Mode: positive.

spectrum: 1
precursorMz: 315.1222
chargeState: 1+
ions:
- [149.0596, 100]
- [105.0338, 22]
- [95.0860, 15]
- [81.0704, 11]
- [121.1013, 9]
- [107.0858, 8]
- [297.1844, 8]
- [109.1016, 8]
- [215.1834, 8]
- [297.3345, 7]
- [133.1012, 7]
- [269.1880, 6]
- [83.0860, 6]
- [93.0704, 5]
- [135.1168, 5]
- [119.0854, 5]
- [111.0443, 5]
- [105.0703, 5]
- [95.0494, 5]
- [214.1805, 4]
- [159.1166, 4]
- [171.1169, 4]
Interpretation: [M+H]+ of C18H18O5; best candidate, uncertain: Diethylene glycol dibenzoate, O=C(OCCOCCOC(=O)c1ccccc1)c1ccccc1. (p = 0.61). RT = 9.9 min.
Annotated peaks: m/z 81.0704 C6H9+ | m/z 83.0860 C6H11+ | m/z 93.0704 C7H9+ | m/z 95.0494 C6H7O+ | m/z 95.0860 C7H11+ | m/z 105.0338 C7H5O+ | m/z 105.0703 C8H9+ | m/z 107.0858 C8H11+ | m/z 109.1016 C8H13+ | m/z 111.0443 C6H7O2+ | m/z 119.0854 C9H11+ | m/z 121.1013 C9H13+ | m/z 133.1012 C10H13+ | m/z 135.1168 C10H15+ | m/z 149.0596 C9H9O2+
Possible structures for C18H18O5 [M+H]+ (probability): Diethylene glycol dibenzoate, O=C(OCCOCCOC(=O)c1ccccc1)c1ccccc1 61% | none of these 39%

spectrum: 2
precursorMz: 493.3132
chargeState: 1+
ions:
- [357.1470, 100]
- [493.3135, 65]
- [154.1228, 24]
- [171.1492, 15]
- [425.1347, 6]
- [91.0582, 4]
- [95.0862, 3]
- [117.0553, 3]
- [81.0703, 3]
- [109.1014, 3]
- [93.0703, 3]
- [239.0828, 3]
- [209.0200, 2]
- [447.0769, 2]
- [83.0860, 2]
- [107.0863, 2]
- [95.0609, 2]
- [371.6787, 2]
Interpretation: Composition C26H46NaO7+; not identified further. Another ion of the same compound would help confirm this. Much of the strong signal is not assigned to this ion. RT = 10.4 min

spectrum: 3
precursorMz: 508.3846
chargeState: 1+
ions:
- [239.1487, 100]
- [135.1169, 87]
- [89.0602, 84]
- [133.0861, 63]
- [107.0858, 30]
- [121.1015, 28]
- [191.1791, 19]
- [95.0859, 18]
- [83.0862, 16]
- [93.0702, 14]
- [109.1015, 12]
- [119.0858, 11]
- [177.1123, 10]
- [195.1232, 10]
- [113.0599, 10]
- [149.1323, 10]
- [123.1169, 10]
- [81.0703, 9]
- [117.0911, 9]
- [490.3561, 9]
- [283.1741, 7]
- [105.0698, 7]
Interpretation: C26H54NO8+; most likely C26H50O8 as [M+NH4]+. No structure assigned. (p = 0.75). RT = 9.8 min.
Annotated peaks: m/z 81.0703 C6H9+ | m/z 83.0862 C6H11+ | m/z 89.0602 C4H9O2+ | m/z 93.0702 C7H9+ | m/z 95.0859 C7H11+ | m/z 105.0698 C8H9+ | m/z 107.0858 C8H11+ | m/z 109.1015 C8H13+ | m/z 113.0599 C6H9O2+ | m/z 117.0911 C6H13O2+ | m/z 119.0858 C9H11+ | m/z 121.1015 C9H13+ | m/z 123.1169 C9H15+ | m/z 133.0861 C6H13O3+ | m/z 135.1169 C10H15+ | m/z 149.1323 C11H17+ | m/z 177.1123 C8H17O4+ | m/z 191.1791 C14H23+ | m/z 195.1232 C8H19O5+ | m/z 239.1487 C10H23O6+

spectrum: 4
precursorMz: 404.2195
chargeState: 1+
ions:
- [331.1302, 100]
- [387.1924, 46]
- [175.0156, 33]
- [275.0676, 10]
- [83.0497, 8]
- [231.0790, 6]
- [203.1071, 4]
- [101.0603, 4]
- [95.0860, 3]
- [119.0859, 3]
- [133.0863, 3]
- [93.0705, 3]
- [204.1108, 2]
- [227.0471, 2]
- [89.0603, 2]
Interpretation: Reads as metal adduct ion. (p = 0.57). RT = 9.6 min

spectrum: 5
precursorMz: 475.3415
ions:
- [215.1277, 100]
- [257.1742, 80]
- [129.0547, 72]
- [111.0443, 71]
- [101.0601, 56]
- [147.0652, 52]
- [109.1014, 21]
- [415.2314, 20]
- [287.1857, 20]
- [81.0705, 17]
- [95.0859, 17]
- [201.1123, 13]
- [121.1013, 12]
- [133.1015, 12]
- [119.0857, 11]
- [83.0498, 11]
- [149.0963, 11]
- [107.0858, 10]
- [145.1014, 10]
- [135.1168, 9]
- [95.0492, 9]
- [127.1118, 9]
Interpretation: Composition C29H47O5+; not identified further. A better scan would help confirm this. (p = 0.96). RT = 9.9 min.
Annotated peaks: m/z 81.0705 C6H9+ | m/z 83.0498 C5H7O+ | m/z 95.0492 C6H7O+ | m/z 95.0859 C7H11+ | m/z 101.0601 C5H9O2+ | m/z 107.0858 C8H11+ | m/z 109.1014 C8H13+ | m/z 111.0443 C6H7O2+ | m/z 119.0857 C9H11+ | m/z 121.1013 C9H13+ | m/z 127.1118 C8H15O+ | m/z 129.0547 C6H9O3+ | m/z 133.1015 C10H13+ | m/z 135.1168 C10H15+ | m/z 145.1014 C11H13+ | m/z 147.0652 C6H11O4+ | m/z 149.0963 C10H13O+ | m/z 201.1123 C10H17O4+ | m/z 215.1277 C11H19O4+ | m/z 257.1742 C14H25O4+ | m/z 287.1857 C15H27O5+

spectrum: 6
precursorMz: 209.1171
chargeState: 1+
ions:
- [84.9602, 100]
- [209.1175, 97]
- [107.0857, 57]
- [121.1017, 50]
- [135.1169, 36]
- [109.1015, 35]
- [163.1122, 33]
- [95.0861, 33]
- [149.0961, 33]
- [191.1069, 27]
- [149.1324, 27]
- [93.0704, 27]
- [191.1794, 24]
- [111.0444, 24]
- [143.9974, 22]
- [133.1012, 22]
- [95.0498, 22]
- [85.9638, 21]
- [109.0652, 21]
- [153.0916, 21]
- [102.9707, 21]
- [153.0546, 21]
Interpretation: Composition C12H17O3+; not identified further. Possibly formed in the source. (p = 0.99). RT = 9.2 min.
Annotated peaks: m/z 93.0704 C7H9+ | m/z 95.0498 C6H7O+ | m/z 95.0861 C7H11+ | m/z 107.0857 C8H11+ | m/z 109.0652 C7H9O+ | m/z 109.1015 C8H13+ | m/z 111.0444 C6H7O2+ | m/z 121.1017 C9H13+ | m/z 133.1012 C10H13+ | m/z 135.1169 C10H15+ | m/z 149.0961 C10H13O+ | m/z 153.0546 C8H9O3+ | m/z 153.0916 C9H13O2+ | m/z 163.1122 C11H15O+ | m/z 191.1069 C12H15O2+ | m/z 209.1175 C12H17O3+ (precursor)

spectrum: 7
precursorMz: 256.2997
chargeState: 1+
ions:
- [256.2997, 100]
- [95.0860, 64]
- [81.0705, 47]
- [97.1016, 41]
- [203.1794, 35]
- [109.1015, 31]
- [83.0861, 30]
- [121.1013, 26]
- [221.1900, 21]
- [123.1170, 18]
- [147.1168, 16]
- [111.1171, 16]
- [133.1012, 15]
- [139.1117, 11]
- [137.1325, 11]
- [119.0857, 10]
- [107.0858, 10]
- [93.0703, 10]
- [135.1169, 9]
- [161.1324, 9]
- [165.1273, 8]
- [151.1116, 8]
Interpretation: Tentative composition C17H38N+. The call may need more than this one scan. RT = 10.1 min

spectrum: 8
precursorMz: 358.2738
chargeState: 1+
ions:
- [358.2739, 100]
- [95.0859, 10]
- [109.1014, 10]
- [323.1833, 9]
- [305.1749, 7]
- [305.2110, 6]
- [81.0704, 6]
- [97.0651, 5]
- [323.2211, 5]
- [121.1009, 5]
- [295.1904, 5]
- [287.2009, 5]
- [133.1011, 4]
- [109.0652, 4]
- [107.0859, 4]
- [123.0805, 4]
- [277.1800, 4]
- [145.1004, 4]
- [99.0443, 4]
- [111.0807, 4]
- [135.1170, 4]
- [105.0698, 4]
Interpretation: Tentative composition C23H36NO2+. A better scan would help confirm this. (p = 0.89). RT = 8.3 min.
Annotated peaks: m/z 81.0704 C6H9+ | m/z 95.0859 C7H11+ | m/z 97.0651 C6H9O+ | m/z 99.0443 C5H7O2+ | m/z 105.0698 C8H9+ | m/z 107.0859 C8H11+ | m/z 109.0652 C7H9O+ | m/z 109.1014 C8H13+ | m/z 111.0807 C7H11O+ | m/z 121.1009 C9H13+ | m/z 123.0805 C8H11O+ | m/z 133.1011 C10H13+ | m/z 135.1170 C10H15+ | m/z 287.2009 C19H27O2+ | m/z 358.2739 C23H36NO2+ (precursor)

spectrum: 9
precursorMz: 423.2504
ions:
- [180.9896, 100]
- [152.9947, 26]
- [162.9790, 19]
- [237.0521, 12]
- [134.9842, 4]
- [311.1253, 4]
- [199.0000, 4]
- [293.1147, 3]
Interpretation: [M+H]+ of C20H39O7P; best candidate, uncertain: dibutyl 2-dibutoxyphosphorylbutanedioate, CCCCOC(=O)CC(C(=O)OCCCC)P(=O)(OCCCC)OCCCC. Likely class: Organic phosphonic acids and derivatives. (p = 0.63). RT = 10.8 min.
Annotated peaks: m/z 134.9842 C3H4O4P+ | m/z 152.9947 C3H6O5P+ | m/z 162.9790 C4H4O5P+ | m/z 180.9896 C4H6O6P+ | m/z 237.0521 C8H14O6P+
Possible structures for C20H39O7P [M+H]+ (probability): dibutyl 2-dibutoxyphosphorylbutanedioate, CCCCOC(=O)CC(C(=O)OCCCC)P(=O)(OCCCC)OCCCC 63% | none of these 37%

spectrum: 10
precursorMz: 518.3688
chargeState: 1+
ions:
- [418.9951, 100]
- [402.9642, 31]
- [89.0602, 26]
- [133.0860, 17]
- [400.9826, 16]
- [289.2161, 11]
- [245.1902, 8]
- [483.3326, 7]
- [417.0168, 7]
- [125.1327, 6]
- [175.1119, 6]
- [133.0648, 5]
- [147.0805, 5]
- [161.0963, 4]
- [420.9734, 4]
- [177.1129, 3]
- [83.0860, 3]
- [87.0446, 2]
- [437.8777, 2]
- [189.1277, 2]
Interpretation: Tentative composition C27H52NO8+. The call may need more than this one scan. RT = 9.0 min

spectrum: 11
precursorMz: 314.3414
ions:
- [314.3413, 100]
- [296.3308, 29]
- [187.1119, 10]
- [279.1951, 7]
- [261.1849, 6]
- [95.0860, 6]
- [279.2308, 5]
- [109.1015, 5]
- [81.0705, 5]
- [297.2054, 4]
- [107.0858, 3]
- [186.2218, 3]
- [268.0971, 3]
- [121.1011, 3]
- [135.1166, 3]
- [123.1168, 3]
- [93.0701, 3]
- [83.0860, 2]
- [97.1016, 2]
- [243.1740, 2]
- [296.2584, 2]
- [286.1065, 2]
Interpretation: Tentative composition C20H44NO+. (p = 0.84). RT = 9.5 min.
Annotated peaks: m/z 81.0705 C6H9+ | m/z 83.0860 C6H11+ | m/z 95.0860 C7H11+ | m/z 97.1016 C7H13+ | m/z 109.1015 C8H13+ | m/z 123.1168 C9H15+ | m/z 186.2218 C12H28N+ | m/z 296.3308 C20H42N+ | m/z 314.3413 C20H44NO+ (precursor)

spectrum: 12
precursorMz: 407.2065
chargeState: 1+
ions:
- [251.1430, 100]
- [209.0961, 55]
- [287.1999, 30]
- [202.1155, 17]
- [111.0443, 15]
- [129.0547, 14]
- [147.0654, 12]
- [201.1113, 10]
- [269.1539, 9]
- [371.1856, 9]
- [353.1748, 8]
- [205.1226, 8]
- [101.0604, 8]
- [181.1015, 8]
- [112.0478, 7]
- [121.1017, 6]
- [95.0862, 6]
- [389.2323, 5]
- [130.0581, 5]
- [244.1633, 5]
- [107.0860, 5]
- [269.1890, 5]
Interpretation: Fragments with one fitting formula: 147.0654 C6H11O4+, 129.0547 C6H9O3+, 121.1017 C9H13+, 111.0443 C6H7O2+, 95.0862 C7H11+. No confident formula. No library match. RT = 9.2 min

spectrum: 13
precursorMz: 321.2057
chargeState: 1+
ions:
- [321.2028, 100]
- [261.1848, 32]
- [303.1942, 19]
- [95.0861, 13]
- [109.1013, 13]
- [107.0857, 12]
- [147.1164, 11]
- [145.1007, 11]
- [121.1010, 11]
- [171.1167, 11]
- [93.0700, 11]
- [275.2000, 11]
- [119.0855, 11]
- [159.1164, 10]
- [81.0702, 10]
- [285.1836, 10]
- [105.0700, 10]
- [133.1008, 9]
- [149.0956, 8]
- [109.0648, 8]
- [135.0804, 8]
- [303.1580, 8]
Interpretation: Precursor loses CH2O2 to 275.2000, C2H4O2 to 261.1848. Fragments with one fitting formula: 171.1167 C13H15+, 135.0804 C9H11O+, 121.1010 C9H13+, 119.0855 C9H11+, 109.1013 C8H13+, 109.0648 C7H9O+, 107.0857 C8H11+, 105.0700 C8H9+, 95.0861 C7H11+, 93.0700 C7H9+, 81.0702 C6H9+. No confident formula. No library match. RT = 9.0 min

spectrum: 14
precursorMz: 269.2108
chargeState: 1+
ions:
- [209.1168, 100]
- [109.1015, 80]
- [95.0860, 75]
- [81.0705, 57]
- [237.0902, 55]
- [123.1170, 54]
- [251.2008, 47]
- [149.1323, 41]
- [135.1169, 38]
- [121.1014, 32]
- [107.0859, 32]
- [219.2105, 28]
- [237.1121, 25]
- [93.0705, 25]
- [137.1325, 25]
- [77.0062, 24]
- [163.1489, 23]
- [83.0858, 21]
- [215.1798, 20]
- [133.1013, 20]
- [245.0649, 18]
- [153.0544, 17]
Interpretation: Tentative composition C16H29O3+. (p = 0.57). RT = 10.0 min.
Annotated peaks: m/z 81.0705 C6H9+ | m/z 83.0858 C6H11+ | m/z 93.0705 C7H9+ | m/z 95.0860 C7H11+ | m/z 107.0859 C8H11+ | m/z 109.1015 C8H13+ | m/z 121.1014 C9H13+ | m/z 123.1170 C9H15+ | m/z 133.1013 C10H13+ | m/z 135.1169 C10H15+ | m/z 137.1325 C10H17+ | m/z 149.1323 C11H17+ | m/z 163.1489 C12H19+ | m/z 215.1798 C16H23+ | m/z 251.2008 C16H27O2+

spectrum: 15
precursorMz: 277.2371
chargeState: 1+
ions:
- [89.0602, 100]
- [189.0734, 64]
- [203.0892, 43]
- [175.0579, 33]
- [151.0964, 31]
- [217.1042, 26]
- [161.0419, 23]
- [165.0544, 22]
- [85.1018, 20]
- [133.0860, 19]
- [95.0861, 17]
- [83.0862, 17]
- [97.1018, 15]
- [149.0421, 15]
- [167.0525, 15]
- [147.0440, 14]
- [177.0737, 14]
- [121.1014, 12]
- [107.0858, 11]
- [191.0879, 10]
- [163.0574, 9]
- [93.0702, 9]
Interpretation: C15H33O4+; most likely C15H32O4 as [M+H]+. No structure assigned. RT = 10.0 min

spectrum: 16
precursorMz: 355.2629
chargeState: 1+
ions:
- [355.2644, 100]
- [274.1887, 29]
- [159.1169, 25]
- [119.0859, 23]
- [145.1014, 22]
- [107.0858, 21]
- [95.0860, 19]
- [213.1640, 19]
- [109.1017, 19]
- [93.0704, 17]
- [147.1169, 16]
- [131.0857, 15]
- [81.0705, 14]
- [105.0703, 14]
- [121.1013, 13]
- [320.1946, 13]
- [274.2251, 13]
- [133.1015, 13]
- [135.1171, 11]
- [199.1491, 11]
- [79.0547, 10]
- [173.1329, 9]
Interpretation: Composition C24H35O2+; not identified further. Likely class: Steroids and steroid derivatives. (p = 1.00). RT = 8.8 min.
Annotated peaks: m/z 79.0547 C6H7+ | m/z 81.0705 C6H9+ | m/z 93.0704 C7H9+ | m/z 95.0860 C7H11+ | m/z 105.0703 C8H9+ | m/z 107.0858 C8H11+ | m/z 109.1017 C8H13+ | m/z 119.0859 C9H11+ | m/z 121.1013 C9H13+ | m/z 131.0857 C10H11+ | m/z 133.1015 C10H13+ | m/z 135.1171 C10H15+ | m/z 145.1014 C11H13+ | m/z 147.1169 C11H15+ | m/z 159.1169 C12H15+ | m/z 173.1329 C13H17+ | m/z 199.1491 C15H19+ | m/z 213.1640 C16H21+ | m/z 355.2644 C24H35O2+ (precursor)

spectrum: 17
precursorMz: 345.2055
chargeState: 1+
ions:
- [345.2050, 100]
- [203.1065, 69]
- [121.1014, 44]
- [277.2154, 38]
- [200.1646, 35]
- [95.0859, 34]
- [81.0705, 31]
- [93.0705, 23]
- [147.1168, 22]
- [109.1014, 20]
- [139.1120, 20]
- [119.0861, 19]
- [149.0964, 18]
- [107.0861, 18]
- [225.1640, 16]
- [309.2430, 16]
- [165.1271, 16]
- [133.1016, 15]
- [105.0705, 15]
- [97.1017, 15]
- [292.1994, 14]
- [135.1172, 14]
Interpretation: Composition C21H29O4+; not identified further. A better scan would help confirm this. (p = 0.92). RT = 9.6 min.
Annotated peaks: m/z 81.0705 C6H9+ | m/z 93.0705 C7H9+ | m/z 95.0859 C7H11+ | m/z 97.1017 C7H13+ | m/z 105.0705 C8H9+ | m/z 107.0861 C8H11+ | m/z 109.1014 C8H13+ | m/z 119.0861 C9H11+ | m/z 121.1014 C9H13+ | m/z 133.1016 C10H13+ | m/z 135.1172 C10H15+ | m/z 139.1120 C9H15O+ | m/z 147.1168 C11H15+ | m/z 149.0964 C10H13O+ | m/z 165.1271 C11H17O+ | m/z 203.1065 C13H15O2+ | m/z 225.1640 C17H21+ | m/z 345.2050 C21H29O4+ (precursor)

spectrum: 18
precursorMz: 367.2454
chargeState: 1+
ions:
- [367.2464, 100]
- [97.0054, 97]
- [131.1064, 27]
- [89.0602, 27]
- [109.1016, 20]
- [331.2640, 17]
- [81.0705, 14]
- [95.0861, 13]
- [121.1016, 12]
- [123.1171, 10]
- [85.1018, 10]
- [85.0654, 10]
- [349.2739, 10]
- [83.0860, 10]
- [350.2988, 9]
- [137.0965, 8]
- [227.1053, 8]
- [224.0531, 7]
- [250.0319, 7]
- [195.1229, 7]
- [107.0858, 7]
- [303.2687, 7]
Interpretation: Fragments with one fitting formula: 137.0965 C9H13O+, 123.1171 C9H15+, 121.1016 C9H13+, 109.1016 C8H13+, 107.0858 C8H11+, 95.0861 C7H11+, 89.0602 C4H9O2+, 85.0654 C5H9O+, 83.0860 C6H11+, 81.0705 C6H9+. Possible markers: 89.0602 (polyethylene glycol unit). Candidate ion formulas, none certain: C19H36NaO5+, score 0.09. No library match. RT = 10.5 min

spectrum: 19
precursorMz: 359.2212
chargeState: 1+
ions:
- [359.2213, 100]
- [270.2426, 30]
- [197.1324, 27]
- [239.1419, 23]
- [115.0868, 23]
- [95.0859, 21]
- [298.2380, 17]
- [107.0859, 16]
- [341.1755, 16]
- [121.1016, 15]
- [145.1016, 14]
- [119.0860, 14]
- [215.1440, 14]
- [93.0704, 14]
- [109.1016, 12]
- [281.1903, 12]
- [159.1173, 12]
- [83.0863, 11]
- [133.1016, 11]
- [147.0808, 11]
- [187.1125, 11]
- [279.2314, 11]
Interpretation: Composition C22H31O4+; not identified further. (p = 0.94). RT = 8.4 min.
Annotated peaks: m/z 83.0863 C6H11+ | m/z 93.0704 C7H9+ | m/z 95.0859 C7H11+ | m/z 107.0859 C8H11+ | m/z 109.1016 C8H13+ | m/z 119.0860 C9H11+ | m/z 121.1016 C9H13+ | m/z 133.1016 C10H13+ | m/z 145.1016 C11H13+ | m/z 147.0808 C10H11O+ | m/z 159.1173 C12H15+ | m/z 187.1125 C13H15O+ | m/z 197.1324 C15H17+ | m/z 215.1440 C15H19O+ | m/z 281.1903 C20H25O+ | m/z 359.2213 C22H31O4+ (precursor)

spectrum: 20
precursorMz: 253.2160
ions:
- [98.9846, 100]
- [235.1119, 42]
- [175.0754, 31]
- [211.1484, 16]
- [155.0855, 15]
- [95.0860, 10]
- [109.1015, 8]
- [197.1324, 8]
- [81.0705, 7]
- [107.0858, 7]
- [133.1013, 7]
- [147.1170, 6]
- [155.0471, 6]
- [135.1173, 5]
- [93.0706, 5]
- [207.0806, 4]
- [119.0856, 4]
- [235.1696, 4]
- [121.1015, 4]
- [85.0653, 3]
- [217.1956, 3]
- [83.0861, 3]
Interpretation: C16H29O2+; most likely C16H28O2 as [M+H]+. No structure assigned. Much of the strong signal is not assigned to this ion. RT = 9.8 min

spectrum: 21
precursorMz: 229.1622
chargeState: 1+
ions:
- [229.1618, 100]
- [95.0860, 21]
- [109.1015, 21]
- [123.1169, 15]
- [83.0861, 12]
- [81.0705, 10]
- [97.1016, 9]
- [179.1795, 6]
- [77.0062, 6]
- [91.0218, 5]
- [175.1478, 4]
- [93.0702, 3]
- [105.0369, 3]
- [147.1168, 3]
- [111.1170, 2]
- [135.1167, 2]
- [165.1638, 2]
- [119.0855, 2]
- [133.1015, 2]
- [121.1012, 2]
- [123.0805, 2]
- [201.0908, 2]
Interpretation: C13H25OS+; most likely C13H24OS as [M+H]+. No structure assigned. (p = 0.88). RT = 9.1 min.
Annotated peaks: m/z 77.0062 C2H5OS+ | m/z 81.0705 C6H9+ | m/z 83.0861 C6H11+ | m/z 91.0218 C3H7OS+ | m/z 93.0702 C7H9+ | m/z 95.0860 C7H11+ | m/z 97.1016 C7H13+ | m/z 105.0369 C4H9OS+ | m/z 109.1015 C8H13+ | m/z 111.1170 C8H15+ | m/z 119.0855 C9H11+ | m/z 121.1012 C9H13+ | m/z 123.0805 C8H11O+ | m/z 123.1169 C9H15+ | m/z 133.1015 C10H13+ | m/z 135.1167 C10H15+ | m/z 147.1168 C11H15+ | m/z 165.1638 C12H21+ | m/z 175.1478 C13H19+ | m/z 179.1795 C13H23+ | m/z 229.1618 C13H25OS+ (precursor)

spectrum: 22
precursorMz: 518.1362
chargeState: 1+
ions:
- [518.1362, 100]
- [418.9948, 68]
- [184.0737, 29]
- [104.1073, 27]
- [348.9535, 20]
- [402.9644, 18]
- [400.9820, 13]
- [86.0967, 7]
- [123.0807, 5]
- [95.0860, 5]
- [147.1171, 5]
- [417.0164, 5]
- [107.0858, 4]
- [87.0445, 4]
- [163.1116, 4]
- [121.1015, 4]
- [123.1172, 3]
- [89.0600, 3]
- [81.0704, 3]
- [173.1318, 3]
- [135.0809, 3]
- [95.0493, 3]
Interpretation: Fragments with one fitting formula: 163.1116 C11H15O+, 147.1171 C11H15+, 123.0807 C8H11O+, 121.1015 C9H13+, 107.0858 C8H11+, 104.1073 C5H14NO+, 95.0860 C7H11+, 87.0445 C4H7O2+, 86.0967 C5H12N+. Possible markers: 104.1073 (choline). No confident formula. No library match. RT = 9.8 min

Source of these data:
Source given for the study: environmental samples
Acquired on: Q Exactive
Preparation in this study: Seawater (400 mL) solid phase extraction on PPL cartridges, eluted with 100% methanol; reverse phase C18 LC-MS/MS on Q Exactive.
Run details: setting: reef; extract: solid phase extraction (PPL), methanol elution; depth (m): 10; method: C18 reverse phase, Q Exactive; material: seawater dissolved organic matter
Dataset: DOM samples from Aruba 2019
